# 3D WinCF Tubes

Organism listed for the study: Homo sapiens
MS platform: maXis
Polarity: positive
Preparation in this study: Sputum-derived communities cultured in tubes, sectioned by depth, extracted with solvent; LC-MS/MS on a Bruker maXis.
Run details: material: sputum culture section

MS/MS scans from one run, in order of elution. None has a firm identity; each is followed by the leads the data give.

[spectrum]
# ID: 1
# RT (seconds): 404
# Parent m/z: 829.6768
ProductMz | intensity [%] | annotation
184.0721 | 100 | 
104.1042 | 20 | 
185.0757 | 17 | 
518.3220 | 16 | C26H49NO7P+
689.6348 | 13 | 
327.9092 | 13 | 
459.2456 | 12 | 
407.1194 | 11 | 
86.0929 | 11 | 
689.6501 | 11 | 
389.1449 | 10 | 
601.0404 | 10 | 
101.0593 | 10 | C5H9O2+
531.3990 | 10 | 
250.1485 | 9 | 
292.2140 | 9 | 
769.0100 | 9 | 
202.1134 | 9 | 
249.1685 | 9 | 
262.2544 | 9 | 
791.5366 | 9 | 
86.0431 | 8 | 
Assignment: Best ion formula, uncertain: C47H94N2O7P+. Estimated probability 0.74.

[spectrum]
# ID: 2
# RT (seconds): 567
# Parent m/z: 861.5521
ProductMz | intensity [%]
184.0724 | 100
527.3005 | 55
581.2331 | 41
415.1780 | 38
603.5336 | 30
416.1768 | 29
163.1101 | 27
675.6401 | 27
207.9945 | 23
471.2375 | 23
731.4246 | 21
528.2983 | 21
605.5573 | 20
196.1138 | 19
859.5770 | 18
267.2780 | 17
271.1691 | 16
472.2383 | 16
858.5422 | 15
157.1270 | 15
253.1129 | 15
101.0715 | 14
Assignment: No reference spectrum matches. No formula scored well. Small ions: 101.0715 C4H9N2O+.

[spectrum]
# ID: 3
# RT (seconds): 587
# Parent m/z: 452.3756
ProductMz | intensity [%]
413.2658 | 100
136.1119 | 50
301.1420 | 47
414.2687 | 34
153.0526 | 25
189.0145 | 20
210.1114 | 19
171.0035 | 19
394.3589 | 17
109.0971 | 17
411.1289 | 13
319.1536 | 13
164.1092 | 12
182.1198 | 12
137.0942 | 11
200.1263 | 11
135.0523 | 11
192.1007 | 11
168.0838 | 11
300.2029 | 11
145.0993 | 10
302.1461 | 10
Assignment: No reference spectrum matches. No formula scored well. Small ions: 136.1119 C9H14N+.

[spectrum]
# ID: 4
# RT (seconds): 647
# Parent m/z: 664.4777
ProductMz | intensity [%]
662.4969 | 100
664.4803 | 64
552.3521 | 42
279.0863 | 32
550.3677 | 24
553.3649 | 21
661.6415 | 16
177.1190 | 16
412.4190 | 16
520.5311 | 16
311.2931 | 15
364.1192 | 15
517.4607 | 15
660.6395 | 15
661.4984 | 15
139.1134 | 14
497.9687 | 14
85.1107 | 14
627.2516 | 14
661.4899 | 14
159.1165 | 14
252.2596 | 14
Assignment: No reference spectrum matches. No formula scored well. Small ions: 159.1165 C12H15+.

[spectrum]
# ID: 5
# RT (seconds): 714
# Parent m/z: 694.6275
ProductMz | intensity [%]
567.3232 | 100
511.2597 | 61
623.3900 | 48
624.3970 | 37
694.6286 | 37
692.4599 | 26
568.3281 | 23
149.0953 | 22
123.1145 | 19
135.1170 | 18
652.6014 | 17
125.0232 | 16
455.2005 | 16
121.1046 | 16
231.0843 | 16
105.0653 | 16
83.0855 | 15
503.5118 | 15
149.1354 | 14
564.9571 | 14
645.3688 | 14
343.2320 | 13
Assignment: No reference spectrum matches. No formula scored well. Small ions: 135.1170 C10H15+, 83.0855 C6H11+.
